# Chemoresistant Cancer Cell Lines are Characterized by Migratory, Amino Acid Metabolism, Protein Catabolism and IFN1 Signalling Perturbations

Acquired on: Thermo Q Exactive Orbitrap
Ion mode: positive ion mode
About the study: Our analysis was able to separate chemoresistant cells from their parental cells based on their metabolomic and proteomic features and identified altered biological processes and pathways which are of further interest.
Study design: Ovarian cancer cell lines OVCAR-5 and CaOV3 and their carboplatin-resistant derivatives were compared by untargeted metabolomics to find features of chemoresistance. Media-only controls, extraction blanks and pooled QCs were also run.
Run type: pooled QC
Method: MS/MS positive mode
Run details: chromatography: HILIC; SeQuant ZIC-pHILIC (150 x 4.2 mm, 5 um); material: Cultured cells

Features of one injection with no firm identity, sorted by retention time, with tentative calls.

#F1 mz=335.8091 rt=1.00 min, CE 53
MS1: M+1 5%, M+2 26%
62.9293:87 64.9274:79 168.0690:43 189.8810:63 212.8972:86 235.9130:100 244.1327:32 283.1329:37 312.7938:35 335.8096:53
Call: Likely inorganic or metal-containing ion.

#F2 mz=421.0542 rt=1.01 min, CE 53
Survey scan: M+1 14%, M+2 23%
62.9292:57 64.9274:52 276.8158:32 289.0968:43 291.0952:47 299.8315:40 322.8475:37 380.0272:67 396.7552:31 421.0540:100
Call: Likely inorganic or metal-containing ion.

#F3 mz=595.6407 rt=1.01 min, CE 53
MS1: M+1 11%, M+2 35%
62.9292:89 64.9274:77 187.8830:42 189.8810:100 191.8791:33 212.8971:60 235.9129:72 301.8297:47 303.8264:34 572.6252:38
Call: Likely inorganic or metal-containing ion.

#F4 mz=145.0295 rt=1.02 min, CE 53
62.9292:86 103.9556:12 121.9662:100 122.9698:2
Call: Likely inorganic or metal-containing ion. The spectrum may be mixed.

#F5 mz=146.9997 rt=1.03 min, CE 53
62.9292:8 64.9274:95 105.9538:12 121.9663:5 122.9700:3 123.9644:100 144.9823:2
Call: Likely inorganic or metal-containing ion. The spectrum may be mixed.

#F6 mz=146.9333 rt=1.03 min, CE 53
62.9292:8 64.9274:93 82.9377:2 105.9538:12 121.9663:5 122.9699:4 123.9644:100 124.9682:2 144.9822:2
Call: Likely inorganic or metal-containing ion. The spectrum may be mixed.

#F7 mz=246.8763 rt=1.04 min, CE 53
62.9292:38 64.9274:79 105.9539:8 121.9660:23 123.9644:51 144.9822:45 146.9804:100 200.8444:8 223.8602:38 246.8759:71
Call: Likely inorganic or metal-containing ion.

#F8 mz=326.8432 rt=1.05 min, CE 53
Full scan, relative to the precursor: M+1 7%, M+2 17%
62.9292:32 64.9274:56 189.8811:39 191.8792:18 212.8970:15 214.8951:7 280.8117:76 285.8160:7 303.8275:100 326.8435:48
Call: Likely inorganic or metal-containing ion.
